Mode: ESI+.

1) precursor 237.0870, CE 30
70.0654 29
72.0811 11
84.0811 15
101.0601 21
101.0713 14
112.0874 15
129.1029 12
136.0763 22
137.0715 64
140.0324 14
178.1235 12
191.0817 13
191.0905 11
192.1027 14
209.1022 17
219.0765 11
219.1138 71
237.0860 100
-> Ion formula probably C11H13N2O4+. This scan alone may not settle the call.

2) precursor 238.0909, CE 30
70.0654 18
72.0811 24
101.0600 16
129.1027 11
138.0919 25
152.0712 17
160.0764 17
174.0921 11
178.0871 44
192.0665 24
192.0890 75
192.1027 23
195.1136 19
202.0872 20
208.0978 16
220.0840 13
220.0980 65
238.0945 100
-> Ion formula probably C11H13N2O4+. The selected precursor is its M+1 isotope peak.

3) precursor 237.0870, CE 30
55.0544 16 C4H7+
70.0654 24 C4H8N+
84.0811 13 C5H10N+
101.0601 34 C5H9O2+
101.0713 13 C4H9N2O+
112.0873 15
136.0763 21 C8H10NO+
137.0715 97 C7H9N2O+
138.0530 14
140.0323 15
173.1008 10
191.0816 10
191.1183 11
192.1028 12
209.1021 13
219.0754 11
219.1136 58
237.0860 100 C11H13N2O4+ precursor
-> C11H13N2O4+; most likely C11H12N2O4 as [M+H]+. No structure assigned. This scan alone may not settle the call.

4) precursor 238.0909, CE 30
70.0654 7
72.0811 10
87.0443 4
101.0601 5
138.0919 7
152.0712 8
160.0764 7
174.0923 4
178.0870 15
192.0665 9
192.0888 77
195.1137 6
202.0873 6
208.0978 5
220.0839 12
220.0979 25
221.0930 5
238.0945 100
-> Ion formula probably C11H13N2O4+. The selected precursor is its M+1 isotope peak.

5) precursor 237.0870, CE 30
55.0544 17 C4H7+
70.0654 16 C4H8N+
84.0811 9 C5H10N+
101.0601 38 C5H9O2+
101.0713 11 C4H9N2O+
129.1027 10
136.0763 15 C8H10NO+
137.0715 100 C7H9N2O+
138.0531 11
140.0324 14
173.1008 10
192.1028 11
201.0754 18
209.1024 9
219.0767 14 C11H11N2O3+ loss of H2O
219.0862 11
219.1137 42
237.0861 99 C11H13N2O4+ precursor
-> Ion formula probably C11H13N2O4+. This scan alone may not settle the call.

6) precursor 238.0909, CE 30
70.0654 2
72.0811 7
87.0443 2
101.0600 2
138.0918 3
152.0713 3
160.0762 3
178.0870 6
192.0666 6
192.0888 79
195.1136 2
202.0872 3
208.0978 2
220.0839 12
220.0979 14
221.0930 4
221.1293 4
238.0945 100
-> Ion formula probably C11H13N2O4+. The selected precursor is its M+1 isotope peak.

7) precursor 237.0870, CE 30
55.0545 16 C4H7+
70.0654 11 C4H8N+
84.0811 9 C5H10N+
101.0601 41 C5H9O2+
101.0714 8 C4H9N2O+
129.1028 8
136.0763 10 C8H10NO+
137.0715 100 C7H9N2O+
137.1078 13 C8H13N2+ loss of C3O4
138.0530 9
140.0324 12
173.1010 12
191.0818 10 C10H11N2O2+ loss of CH2O2
191.1186 11
201.0751 42
219.0874 27
219.1137 34
237.0860 85 C11H13N2O4+ precursor
-> Ion formula probably C11H13N2O4+. This scan alone may not settle the call.

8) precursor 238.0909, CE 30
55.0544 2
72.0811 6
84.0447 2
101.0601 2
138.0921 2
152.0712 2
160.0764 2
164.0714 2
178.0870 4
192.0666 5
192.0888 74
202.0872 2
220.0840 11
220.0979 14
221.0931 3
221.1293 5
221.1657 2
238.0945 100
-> Ion formula probably C11H13N2O4+. The selected precursor is its M+1 isotope peak.

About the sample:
Acquired on: Thermo Orbitrap Exploris 480
Preparation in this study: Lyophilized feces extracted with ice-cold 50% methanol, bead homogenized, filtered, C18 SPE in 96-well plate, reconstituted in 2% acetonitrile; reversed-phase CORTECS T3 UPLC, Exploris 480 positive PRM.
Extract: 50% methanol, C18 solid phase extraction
Material: feces
Clinical group: ME/CFS patient
Sample: sample source: Fecal sample; condition: MECFS
Dataset: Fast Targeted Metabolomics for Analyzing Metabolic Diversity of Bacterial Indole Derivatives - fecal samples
